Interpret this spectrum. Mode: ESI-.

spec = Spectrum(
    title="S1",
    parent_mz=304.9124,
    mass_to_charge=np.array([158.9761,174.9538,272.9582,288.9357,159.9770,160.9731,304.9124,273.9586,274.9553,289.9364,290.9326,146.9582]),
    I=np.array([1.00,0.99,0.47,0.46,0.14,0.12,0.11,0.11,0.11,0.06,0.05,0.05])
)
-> Likely inorganic or metal-containing ion.
